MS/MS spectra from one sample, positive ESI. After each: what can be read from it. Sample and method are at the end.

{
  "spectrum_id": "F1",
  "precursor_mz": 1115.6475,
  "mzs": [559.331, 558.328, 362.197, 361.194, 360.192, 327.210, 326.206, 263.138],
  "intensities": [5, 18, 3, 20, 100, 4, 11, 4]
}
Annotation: Likely CC(C)C(N)C(=O)NC(C(=O)N1CCCC1C(=O)N1CCCC1C(=O)NC(Cc1ccccc1)C(=O)O)C(C)C or a close isomer (C29H43N5O6, [2M+H]+). Likely class: Polypeptides. Another ion of the same compound would help confirm this. RT 3.5 min.

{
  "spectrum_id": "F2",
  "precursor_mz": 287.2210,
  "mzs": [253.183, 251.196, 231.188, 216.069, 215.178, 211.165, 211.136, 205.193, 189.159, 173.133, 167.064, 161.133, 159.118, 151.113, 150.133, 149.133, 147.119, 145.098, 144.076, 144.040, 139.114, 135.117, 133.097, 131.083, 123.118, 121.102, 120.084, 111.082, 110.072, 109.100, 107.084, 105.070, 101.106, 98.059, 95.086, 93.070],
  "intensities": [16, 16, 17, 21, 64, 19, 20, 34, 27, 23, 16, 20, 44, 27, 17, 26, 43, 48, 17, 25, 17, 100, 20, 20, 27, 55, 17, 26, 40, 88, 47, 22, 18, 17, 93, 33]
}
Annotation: Small ions: 139.114 C9H15O+, 123.118 C9H15+, 111.082 C7H11O+, 101.106 C5H13N2+, 95.086 C7H11+. No formula scored well. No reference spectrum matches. RT 5.0 min.

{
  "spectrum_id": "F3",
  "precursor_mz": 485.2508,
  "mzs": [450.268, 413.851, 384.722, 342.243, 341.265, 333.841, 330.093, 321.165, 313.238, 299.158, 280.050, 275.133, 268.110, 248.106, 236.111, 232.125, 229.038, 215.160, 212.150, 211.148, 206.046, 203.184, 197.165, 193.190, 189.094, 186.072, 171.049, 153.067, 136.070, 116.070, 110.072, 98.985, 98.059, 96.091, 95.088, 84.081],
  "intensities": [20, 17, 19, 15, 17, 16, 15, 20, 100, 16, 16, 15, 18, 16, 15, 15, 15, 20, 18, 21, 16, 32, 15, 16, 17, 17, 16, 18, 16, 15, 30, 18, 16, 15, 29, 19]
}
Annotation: Small ions: 116.070 C5H10NO2+, 84.081 C5H10N+. Possible markers: 84.081 (lysine or pipecolate immonium). No formula scored well. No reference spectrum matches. RT 5.2 min.

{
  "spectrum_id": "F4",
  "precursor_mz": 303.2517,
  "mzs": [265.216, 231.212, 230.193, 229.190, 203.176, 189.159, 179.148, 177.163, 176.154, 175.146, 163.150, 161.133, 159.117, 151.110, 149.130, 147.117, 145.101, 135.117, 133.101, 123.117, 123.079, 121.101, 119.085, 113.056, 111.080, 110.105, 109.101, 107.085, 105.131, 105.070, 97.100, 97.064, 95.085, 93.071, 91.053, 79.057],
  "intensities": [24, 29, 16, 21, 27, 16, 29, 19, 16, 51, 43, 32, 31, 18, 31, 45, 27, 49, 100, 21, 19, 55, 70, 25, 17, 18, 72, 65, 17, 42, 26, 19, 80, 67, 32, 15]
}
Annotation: Ranked ion formulas (unconfirmed): C17H35O4+ 0.51. The first would be C17H34O4 as [M+H]+. Assuming C17H35O4+: fragments: 231.212 C17H27+, 163.150 C12H19+, 161.133 C12H17+, 159.117 C12H15+, 147.117 C11H15+, 145.101 C11H13+, 135.117 C10H15+, 133.101 C10H13+, 123.117 C9H15+, 123.079 C8H11O+, 121.101 C9H13+, 119.085 C9H11+, 111.080 C7H11O+, 109.101 C8H13+, 107.085 C8H11+, 105.070 C8H9+, 97.100 C7H13+, 97.064 C6H9O+, 95.085 C7H11+, 93.071 C7H9+, 91.053 C7H7+. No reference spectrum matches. RT 5.2 min.

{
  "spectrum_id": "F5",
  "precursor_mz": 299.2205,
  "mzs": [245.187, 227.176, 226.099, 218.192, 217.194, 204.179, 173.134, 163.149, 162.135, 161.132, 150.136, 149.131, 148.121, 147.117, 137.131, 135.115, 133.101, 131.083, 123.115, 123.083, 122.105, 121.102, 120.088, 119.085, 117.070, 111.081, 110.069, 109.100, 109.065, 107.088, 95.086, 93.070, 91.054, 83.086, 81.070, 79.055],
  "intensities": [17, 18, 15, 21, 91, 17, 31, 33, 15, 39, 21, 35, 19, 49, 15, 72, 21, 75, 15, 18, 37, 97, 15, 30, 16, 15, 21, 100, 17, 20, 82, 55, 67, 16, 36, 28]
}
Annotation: Ion formula probably C17H31O4+. RT 5.4 min.
Assigned peaks: 79.055 C6H7+; 81.070 C6H9+; 83.086 C6H11+; 91.054 C7H7+; 93.070 C7H9+; 95.086 C7H11+; 109.065 C7H9O+; 109.100 C8H13+; 111.081 C7H11O+; 117.070 C9H9+; 119.085 C9H11+; 121.102 C9H13+; 123.115 C9H15+; 133.101 C10H13+; 137.131 C10H17+; 147.117 C11H15+; 149.131 C11H17+; 161.132 C12H17+; 163.149 C12H19+; 217.194 C16H25+

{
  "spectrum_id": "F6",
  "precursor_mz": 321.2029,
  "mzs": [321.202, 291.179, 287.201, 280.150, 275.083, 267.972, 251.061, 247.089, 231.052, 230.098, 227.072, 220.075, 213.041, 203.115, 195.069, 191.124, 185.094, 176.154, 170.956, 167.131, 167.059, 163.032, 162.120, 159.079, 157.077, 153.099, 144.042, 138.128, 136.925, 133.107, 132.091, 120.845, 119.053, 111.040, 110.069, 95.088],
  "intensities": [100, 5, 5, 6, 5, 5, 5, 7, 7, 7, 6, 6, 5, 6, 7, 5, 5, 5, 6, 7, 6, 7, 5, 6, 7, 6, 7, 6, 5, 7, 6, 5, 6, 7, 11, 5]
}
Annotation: Ion formula probably C17H30NaO4+. Another ion of the same compound would help confirm this. RT 5.5 min.

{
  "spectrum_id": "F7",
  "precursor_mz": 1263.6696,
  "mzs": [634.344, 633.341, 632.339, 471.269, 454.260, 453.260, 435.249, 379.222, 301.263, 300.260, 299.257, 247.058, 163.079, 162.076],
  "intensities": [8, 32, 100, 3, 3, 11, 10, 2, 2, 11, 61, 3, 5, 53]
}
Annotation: The ion is C54H109N2O26P2+. Another ion of the same compound would help confirm this. RT 5.9 min.

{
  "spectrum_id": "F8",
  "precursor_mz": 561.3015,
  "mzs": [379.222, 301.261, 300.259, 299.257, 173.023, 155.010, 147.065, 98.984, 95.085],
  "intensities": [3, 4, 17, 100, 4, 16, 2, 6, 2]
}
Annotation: Ranked ion formulas (unconfirmed): C26H45N2O11+ 0.09. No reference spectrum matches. RT 6.0 min.

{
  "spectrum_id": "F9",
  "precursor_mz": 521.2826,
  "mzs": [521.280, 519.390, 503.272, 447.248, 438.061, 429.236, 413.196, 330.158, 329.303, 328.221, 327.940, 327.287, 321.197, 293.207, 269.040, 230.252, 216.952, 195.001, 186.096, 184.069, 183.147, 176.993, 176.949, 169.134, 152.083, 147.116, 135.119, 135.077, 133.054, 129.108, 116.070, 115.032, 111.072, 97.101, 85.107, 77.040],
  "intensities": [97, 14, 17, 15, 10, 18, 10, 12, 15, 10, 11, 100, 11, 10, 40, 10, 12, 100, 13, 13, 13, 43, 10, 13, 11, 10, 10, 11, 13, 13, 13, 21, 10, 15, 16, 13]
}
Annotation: The ion is C23H47NaO9P+. Likely class: Glycerophospholipids. Another ion of the same compound would help confirm this. RT 6.9 min.
Assigned peaks: 77.040 C6H5+; 97.101 C7H13+; 135.077 C7H12NaO+; 293.207 C16H30NaO3+; 327.287 C20H39O3+; 329.303 C20H41O3+; 503.272 C23H45NaO8P+; 521.280 C23H47NaO9P+ precursor

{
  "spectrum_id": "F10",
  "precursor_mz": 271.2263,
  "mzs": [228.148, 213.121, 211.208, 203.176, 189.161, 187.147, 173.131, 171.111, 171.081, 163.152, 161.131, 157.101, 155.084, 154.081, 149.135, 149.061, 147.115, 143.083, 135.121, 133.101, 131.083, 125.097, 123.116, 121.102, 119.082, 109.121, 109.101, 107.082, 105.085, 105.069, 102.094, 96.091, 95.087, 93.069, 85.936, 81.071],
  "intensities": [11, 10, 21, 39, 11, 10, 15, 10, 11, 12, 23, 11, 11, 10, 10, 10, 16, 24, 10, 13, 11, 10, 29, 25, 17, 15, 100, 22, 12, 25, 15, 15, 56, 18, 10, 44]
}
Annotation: Ion formula probably C16H31O3+. RT 7.4 min.
Assigned peaks: 81.071 C6H9+; 93.069 C7H9+; 95.087 C7H11+; 105.069 C8H9+; 109.101 C8H13+; 121.102 C9H13+; 123.116 C9H15+; 125.097 C8H13O+; 133.101 C10H13+; 147.115 C11H15+; 173.131 C13H17+; 187.147 C14H19+

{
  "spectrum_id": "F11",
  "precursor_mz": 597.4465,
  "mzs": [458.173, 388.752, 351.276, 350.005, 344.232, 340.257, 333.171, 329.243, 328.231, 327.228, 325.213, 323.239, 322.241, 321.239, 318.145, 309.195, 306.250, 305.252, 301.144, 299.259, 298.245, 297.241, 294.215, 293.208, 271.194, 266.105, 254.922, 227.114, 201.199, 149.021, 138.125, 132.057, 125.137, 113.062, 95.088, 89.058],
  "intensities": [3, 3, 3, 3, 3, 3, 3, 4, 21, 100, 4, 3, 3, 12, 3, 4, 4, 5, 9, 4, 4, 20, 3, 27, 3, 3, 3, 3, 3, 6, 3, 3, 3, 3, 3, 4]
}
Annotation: Ranked ion formulas (unconfirmed): C33H61N2O7+ 0.26. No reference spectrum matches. RT 7.5 min.

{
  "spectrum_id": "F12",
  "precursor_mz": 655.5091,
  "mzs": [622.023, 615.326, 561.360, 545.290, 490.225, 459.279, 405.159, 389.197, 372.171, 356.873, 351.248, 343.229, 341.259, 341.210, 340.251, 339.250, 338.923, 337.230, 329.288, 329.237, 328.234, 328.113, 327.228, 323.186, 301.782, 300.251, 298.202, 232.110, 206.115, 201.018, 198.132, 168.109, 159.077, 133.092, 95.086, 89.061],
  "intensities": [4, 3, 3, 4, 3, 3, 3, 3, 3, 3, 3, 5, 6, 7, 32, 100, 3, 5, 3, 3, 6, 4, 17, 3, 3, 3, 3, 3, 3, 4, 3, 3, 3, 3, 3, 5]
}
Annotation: Ranked ion formulas (unconfirmed): C37H71N2O5S+ 0.11. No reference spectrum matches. RT 7.6 min.

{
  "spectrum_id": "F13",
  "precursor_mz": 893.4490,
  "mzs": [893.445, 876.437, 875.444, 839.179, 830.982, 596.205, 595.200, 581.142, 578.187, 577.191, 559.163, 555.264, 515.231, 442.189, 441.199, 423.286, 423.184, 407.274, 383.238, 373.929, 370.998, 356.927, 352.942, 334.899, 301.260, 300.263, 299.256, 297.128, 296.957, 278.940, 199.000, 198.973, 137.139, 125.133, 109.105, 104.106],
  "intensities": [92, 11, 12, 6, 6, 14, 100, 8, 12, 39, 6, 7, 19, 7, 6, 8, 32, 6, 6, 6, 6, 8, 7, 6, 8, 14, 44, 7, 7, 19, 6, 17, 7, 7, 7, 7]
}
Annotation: Precursor loses H2O to 875.444. Small ions: 125.133 C9H17+, 104.106 C5H14NO+. No formula scored well. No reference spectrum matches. RT 7.7 min.

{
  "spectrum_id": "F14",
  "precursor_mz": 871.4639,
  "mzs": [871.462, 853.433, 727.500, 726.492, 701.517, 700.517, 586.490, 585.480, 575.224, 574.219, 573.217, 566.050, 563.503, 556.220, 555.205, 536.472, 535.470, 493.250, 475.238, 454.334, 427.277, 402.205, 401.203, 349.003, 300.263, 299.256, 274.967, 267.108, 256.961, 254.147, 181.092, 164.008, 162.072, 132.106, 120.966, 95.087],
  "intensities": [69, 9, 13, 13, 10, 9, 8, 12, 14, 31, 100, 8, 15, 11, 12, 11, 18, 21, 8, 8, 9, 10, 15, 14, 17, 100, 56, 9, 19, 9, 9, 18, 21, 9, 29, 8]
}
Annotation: Small ions: 95.087 C7H11+. No formula scored well. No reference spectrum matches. RT 9.9 min.

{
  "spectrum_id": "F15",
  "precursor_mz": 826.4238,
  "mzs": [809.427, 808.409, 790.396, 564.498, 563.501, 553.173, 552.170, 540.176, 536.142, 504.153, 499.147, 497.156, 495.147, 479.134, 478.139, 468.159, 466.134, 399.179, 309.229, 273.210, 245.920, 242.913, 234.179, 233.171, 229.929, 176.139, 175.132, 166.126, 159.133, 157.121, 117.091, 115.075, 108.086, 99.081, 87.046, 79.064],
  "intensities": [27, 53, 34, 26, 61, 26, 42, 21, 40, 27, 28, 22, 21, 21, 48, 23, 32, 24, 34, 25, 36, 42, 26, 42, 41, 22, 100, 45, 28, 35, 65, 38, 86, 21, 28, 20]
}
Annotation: Precursor loses H2O to 808.409. Small ions: 87.046 C4H7O2+. No formula scored well. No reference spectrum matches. RT 10.1 min.

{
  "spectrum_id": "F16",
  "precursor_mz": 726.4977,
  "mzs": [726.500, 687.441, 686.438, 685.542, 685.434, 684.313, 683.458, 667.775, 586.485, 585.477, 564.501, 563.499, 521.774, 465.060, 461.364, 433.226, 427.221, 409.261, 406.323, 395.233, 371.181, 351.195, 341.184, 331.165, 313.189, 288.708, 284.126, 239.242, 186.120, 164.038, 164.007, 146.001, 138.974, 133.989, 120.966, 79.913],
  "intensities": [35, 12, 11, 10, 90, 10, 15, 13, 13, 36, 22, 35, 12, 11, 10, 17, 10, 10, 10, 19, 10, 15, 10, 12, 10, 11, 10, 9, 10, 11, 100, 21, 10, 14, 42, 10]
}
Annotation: Precursor loses C2H8NO4P to 585.477. No formula scored well. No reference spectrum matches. RT 12.1 min.

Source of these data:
Source given for the study: environmental samples
Acquired on: maXis
Study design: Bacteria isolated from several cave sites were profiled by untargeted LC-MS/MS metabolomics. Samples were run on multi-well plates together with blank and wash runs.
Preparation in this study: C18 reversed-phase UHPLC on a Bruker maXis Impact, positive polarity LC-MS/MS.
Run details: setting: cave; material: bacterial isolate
Dataset: Cave Bacteria Metabolic Profiling
